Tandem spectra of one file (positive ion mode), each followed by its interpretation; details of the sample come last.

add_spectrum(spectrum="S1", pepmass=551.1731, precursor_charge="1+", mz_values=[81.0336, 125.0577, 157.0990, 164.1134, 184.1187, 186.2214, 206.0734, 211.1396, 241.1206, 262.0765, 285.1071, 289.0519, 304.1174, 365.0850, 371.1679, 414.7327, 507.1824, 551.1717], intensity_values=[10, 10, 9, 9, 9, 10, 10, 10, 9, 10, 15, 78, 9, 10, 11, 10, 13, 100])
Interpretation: Ion formula probably C24H32NaO13+. Eluted at 82 s.
Peak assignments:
  81.0336 = C5H5O+
  125.0577 = C5H10NaO2+
  285.1071 = C15H18NaO4+
  289.0519 = C9H14NaO9+
  507.1824 = C23H32NaO11+ (CO2 lost)
  551.1717 = precursor

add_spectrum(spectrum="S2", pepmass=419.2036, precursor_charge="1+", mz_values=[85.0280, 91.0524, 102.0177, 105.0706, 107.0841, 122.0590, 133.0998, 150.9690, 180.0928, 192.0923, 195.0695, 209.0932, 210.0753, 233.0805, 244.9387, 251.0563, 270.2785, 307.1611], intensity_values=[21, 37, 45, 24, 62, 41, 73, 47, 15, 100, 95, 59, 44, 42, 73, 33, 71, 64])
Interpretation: By mass alone: 105.0706 C8H9+, 102.0177 C3H4NO3+, 85.0280 C4H5O2+. Eluted at 115 s.

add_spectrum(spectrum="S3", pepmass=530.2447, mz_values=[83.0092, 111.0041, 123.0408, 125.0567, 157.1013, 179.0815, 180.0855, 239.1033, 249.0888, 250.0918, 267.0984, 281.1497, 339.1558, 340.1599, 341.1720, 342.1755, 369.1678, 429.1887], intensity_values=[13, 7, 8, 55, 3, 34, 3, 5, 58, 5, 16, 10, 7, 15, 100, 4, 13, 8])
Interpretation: Likely formula C27H38O9 ([M+Na]+, ion C27H38NaO9+). What was isolated is the M+1 isotope of that ion. Eluted at 180 s.

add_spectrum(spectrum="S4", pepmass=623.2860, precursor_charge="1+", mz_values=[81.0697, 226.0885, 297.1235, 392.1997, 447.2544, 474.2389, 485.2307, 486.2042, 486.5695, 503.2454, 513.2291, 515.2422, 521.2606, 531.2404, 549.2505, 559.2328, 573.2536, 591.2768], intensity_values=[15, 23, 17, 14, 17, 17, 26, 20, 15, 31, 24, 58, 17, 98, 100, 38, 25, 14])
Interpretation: Ion formula probably C36H39N4O6+. Class: Tetrapyrroles and derivatives. Eluted at 297 s.
Peak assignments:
  81.0697 = C6H9+
  297.1235 = C17H17N2O3+
  392.1997 = C28H26NO+
  447.2544 = C30H31N4+ (C6H8O6 lost)
  503.2454 = C32H31N4O2+ (C4H8O4 lost)
  531.2404 = C33H31N4O3+ (C3H8O3 lost)
  549.2505 = C33H33N4O4+ (C3H6O2 lost)
  559.2328 = C34H31N4O4+ (C2H8O2 lost)
Structure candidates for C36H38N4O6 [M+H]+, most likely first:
  COC(=O)CCC1=C(C)c2cc3[nH]c(cc4nc(cc5[nH]c(cc1n2)c(CCC(=O)OC)c5C)C(C(C)=O)=C4C)c(C(C)=O)c3C (0.14)
  COC(=O)CCC1=C(C)c2cc3[nH]c(cc4[nH]c(cc5nc(cc1n2)C(CCC(=O)OC)=C5C)c(C1CO1)c4C)c(C1CO1)c3C (0.04)
  other (0.82)

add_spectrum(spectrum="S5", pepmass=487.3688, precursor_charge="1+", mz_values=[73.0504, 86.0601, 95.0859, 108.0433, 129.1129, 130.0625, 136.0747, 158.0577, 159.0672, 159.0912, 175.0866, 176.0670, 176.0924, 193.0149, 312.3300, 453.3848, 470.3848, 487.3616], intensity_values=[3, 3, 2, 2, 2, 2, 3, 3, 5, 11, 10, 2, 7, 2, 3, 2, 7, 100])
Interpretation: By mass alone: 95.0859 C7H11+, 86.0601 C4H8NO+. Eluted at 389 s.

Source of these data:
Source: Thapsia garganica
Preparation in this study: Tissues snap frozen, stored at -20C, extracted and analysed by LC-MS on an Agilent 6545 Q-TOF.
Title: Thapsia Chemical Defense
